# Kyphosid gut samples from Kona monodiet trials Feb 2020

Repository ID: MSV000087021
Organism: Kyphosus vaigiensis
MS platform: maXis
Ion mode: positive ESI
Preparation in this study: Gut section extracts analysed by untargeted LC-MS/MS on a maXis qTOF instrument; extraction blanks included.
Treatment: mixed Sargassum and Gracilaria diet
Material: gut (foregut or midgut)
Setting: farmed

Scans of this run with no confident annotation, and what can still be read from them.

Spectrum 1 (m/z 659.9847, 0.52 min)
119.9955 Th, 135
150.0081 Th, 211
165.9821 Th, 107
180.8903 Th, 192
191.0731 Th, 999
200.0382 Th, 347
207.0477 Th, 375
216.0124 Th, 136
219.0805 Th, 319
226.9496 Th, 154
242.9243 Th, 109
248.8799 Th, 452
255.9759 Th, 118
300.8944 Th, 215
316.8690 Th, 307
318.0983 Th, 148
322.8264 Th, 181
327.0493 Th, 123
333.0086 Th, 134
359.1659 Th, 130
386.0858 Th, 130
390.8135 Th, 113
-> Likely inorganic or metal-containing ion. A better scan would help confirm this. (p = 0.78)

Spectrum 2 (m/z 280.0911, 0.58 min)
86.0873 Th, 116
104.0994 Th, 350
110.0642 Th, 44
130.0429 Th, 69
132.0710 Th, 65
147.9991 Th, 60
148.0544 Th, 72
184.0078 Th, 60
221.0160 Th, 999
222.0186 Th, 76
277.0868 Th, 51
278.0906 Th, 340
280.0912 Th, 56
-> Ion formula C8H20NNaO6P+; adduct and structure open. A better scan would help confirm this. Some main peaks are unassigned, so the spectrum may be mixed.

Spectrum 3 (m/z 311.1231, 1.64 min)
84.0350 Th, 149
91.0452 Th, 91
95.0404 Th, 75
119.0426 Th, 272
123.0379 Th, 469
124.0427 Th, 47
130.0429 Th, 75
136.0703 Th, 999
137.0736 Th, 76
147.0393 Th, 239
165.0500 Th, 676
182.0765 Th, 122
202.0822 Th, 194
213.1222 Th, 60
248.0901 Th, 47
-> Best ion formula, uncertain: C14H19N2O6+. A better scan would help confirm this. Some main peaks are unassigned, so the spectrum may be mixed.

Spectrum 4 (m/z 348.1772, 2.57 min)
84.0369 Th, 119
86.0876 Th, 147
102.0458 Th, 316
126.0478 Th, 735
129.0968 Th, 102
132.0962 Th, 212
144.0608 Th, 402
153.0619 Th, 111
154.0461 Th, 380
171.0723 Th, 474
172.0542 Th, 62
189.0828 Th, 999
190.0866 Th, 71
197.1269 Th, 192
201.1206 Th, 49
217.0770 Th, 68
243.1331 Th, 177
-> Best ion formula, uncertain: C14H26N3O7+. A better scan would help confirm this.

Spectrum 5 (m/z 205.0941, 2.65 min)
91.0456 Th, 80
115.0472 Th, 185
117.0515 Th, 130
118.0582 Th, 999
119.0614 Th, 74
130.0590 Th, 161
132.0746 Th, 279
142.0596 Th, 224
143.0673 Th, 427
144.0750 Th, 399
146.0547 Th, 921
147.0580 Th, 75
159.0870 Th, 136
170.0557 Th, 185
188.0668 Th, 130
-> Mass differences fit NH3 to 188.0668, H2O + NH3 to 170.0557.

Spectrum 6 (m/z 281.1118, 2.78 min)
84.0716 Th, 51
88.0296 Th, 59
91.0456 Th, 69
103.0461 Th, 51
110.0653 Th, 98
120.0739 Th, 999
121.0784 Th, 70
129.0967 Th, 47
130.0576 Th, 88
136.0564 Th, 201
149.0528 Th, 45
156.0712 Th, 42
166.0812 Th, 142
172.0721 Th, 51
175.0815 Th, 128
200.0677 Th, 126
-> Best ion formula, uncertain: C13H17N2O5+. A better scan would help confirm this. Some main peaks are unassigned, so the spectrum may be mixed.

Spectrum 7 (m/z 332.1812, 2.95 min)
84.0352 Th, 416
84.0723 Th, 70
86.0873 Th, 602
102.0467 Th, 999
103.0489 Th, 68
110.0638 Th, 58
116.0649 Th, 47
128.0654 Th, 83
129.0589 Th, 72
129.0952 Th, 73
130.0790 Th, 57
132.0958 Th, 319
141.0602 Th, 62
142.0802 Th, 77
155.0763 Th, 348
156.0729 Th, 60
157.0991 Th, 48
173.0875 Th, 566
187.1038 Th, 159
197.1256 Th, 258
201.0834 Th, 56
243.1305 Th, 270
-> Best ion formula, uncertain: C14H26N3O6+. A better scan would help confirm this. Some main peaks are unassigned, so the spectrum may be mixed.

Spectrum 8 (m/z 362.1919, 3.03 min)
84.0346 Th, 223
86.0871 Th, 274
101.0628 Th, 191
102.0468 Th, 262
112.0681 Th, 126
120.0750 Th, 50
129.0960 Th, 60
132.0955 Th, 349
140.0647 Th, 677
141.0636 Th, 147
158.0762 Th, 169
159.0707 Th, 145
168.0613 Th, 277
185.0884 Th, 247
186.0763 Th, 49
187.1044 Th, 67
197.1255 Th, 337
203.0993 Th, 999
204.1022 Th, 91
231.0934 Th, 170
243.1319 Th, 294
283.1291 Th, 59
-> Ion formula C15H28N3O7+; adduct and structure open. A better scan would help confirm this. Some main peaks are unassigned, so the spectrum may be mixed.

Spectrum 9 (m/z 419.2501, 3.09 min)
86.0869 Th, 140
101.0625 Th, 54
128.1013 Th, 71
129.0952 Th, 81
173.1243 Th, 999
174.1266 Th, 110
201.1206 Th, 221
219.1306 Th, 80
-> Best ion formula, uncertain: C18H35N4O7+. A better scan would help confirm this.

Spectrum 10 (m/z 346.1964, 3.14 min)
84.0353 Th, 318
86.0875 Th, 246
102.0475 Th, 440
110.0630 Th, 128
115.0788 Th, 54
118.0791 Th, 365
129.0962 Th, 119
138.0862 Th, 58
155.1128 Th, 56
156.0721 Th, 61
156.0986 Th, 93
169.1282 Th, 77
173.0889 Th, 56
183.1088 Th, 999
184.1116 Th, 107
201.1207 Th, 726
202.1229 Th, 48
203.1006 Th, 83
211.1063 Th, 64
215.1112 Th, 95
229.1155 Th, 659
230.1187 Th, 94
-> Best ion formula, uncertain: C15H28N3O6+. A better scan would help confirm this. Some main peaks are unassigned, so the spectrum may be mixed.

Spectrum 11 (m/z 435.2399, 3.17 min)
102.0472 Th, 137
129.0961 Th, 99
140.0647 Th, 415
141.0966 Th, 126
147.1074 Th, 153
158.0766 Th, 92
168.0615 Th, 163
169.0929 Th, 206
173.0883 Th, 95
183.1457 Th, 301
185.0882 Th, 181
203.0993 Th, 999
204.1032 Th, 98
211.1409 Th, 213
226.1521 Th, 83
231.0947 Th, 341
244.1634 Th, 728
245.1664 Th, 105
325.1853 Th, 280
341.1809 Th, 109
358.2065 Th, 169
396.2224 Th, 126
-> Reads as magnesium adduct ion (MgC15H38N3O8Na+). (p = 0.59)

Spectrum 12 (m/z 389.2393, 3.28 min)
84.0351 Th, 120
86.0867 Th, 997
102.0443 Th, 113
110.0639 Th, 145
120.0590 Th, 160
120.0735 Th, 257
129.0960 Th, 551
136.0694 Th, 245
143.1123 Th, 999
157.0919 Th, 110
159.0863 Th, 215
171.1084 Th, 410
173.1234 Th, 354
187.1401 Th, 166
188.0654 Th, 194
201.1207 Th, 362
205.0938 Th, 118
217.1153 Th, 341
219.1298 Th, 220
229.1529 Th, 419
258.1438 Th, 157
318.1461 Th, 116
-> Best ion formula, uncertain: C17H33N4O6+. A better scan would help confirm this. Some main peaks are unassigned, so the spectrum may be mixed.

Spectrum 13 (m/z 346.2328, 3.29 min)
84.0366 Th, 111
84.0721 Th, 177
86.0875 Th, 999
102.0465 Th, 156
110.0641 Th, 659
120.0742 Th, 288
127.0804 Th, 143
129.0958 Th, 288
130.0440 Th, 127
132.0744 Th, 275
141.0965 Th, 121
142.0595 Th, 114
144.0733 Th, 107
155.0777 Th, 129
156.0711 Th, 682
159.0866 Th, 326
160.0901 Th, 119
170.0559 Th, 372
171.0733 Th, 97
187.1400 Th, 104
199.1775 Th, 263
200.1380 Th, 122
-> Best ion formula, uncertain: C16H32N3O5+. A better scan would help confirm this. Some main peaks are unassigned, so the spectrum may be mixed.

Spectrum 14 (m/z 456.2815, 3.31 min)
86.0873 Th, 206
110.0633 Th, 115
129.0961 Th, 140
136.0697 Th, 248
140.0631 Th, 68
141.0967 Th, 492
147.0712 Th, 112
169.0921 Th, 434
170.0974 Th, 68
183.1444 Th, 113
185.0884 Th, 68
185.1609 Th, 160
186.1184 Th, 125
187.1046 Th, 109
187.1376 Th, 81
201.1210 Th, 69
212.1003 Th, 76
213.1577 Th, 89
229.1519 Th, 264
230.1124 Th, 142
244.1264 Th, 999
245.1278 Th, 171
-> Best ion formula, uncertain: C21H38N5O6+. A better scan would help confirm this.

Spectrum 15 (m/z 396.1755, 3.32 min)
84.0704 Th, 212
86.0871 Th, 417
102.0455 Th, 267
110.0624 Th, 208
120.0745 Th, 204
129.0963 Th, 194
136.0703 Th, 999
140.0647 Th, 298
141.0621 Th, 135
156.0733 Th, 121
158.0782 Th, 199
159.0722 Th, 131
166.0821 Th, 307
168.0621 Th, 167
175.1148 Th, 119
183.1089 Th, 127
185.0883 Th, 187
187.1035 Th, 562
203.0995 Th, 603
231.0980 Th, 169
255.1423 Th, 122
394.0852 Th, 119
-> Best ion formula, uncertain: C18H26N3O7+. A better scan would help confirm this. Some main peaks are unassigned, so the spectrum may be mixed.
